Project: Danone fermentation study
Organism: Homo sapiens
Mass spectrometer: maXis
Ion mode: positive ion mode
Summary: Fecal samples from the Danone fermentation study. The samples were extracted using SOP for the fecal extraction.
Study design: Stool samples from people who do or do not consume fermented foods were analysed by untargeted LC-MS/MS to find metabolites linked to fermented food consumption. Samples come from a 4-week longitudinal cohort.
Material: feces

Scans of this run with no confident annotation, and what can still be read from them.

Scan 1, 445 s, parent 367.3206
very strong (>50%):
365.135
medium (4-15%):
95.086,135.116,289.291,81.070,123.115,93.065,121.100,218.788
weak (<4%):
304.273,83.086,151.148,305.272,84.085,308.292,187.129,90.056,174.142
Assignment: Fragments with one fitting formula: 135.116 C10H15+, 95.086 C7H11+, 81.070 C6H9+.

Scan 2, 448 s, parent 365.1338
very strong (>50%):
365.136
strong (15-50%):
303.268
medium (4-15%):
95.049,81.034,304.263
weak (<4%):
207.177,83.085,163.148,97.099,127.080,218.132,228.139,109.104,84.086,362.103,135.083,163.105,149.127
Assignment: Tentative composition C20H22NaO5+. A better scan would help confirm this.

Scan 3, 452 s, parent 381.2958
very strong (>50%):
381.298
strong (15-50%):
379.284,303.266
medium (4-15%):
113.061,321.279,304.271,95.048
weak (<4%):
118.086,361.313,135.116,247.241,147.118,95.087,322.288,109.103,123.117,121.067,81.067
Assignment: Tentative composition C21H42NaO4+. A better scan would help confirm this.

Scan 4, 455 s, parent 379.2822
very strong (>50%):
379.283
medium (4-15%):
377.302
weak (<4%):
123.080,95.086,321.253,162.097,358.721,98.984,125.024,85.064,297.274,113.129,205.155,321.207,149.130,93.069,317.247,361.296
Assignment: Fragments with one fitting formula: 95.086 C7H11+, 93.069 C7H9+.

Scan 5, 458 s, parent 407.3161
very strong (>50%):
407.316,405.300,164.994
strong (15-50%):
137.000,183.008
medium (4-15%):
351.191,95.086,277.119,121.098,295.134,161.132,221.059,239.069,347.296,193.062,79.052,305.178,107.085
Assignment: Tentative composition C25H43O4+.

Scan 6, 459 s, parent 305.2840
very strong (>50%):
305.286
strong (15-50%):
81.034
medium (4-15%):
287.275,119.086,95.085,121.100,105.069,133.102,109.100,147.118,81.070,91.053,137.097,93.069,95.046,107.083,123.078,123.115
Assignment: Ranked ion formulas (unconfirmed): C21H37O+, score 0.93. Under C21H37O+: peaks explained: 137.097 C9H13O+, 133.102 C10H13+, 121.100 C9H13+, 105.069 C8H9+, 95.085 C7H11+, 93.069 C7H9+, 91.053 C7H7+, 81.070 C6H9+, 81.034 C5H5O+.

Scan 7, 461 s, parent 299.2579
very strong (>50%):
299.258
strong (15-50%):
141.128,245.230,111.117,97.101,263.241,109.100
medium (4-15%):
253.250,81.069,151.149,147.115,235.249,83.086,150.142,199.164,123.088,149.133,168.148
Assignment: The ion is C18H35O3+.

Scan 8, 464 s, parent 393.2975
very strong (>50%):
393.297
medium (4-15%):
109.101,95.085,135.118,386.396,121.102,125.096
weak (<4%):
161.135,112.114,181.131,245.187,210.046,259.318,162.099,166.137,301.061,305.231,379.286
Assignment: Tentative composition C24H41O4+. A better scan would help confirm this.

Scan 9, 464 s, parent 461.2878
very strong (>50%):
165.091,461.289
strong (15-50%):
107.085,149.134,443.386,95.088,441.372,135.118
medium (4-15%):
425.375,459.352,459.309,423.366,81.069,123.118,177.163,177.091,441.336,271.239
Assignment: Tentative composition C25H42NaO6+.

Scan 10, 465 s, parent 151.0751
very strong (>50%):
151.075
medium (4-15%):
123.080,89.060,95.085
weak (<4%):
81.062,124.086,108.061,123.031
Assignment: The ion is C9H11O2+.

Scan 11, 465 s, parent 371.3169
very strong (>50%):
265.252 [C18H33O+ (loss of C4H10O3)]
strong (15-50%):
283.265,149.131,247.242,97.101 [C7H13+],89.059,121.102 [C9H13+],266.257
medium (4-15%):
163.150,153.128 [C10H17O+],81.070 [C6H9+],143.105,135.116 [C10H15+],149.058,335.299,85.098,185.155,195.180
Assignment: The ion is C22H43O4+. A better scan would help confirm this.

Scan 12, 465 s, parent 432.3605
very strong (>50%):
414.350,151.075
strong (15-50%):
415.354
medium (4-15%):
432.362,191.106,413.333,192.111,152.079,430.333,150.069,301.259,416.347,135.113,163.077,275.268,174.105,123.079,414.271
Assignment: Ranked ion formulas (unconfirmed): C24H51NO3P+, score 0.36. Losses from the precursor: H2O to 414.350. Fragments with one fitting formula: 135.113 C5H15N2O2+.

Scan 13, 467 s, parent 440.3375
very strong (>50%):
303.268 [C21H35O+ (loss of C4H11NO4)]
strong (15-50%):
121.099,95.087,285.257
medium (4-15%):
107.084,304.272,131.080,93.070 [C7H9+],81.033 [C5H5O+],219.209 [C16H27+],81.067,91.054 [C7H7+],147.113,173.130,191.180 [C14H23+],363.289 [C23H39O3+ (loss of C2H7NO2)],303.220,145.101 [C11H13+]
Assignment: Tentative composition C25H46NO5+.

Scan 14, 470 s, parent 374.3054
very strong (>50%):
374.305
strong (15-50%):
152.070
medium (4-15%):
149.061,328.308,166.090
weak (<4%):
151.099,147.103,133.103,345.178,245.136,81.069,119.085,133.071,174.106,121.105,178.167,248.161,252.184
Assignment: Ion C24H40NO2+, likely [M+H]+ of C24H39NO2; structure open.

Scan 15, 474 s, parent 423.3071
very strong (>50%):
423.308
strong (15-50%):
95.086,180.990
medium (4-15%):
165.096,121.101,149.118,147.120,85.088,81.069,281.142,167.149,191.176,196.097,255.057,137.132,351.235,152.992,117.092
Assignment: Fragments with one fitting formula: 149.118 C7H17O3+, 137.132 C10H17+, 121.101 C9H13+, 95.086 C7H11+.
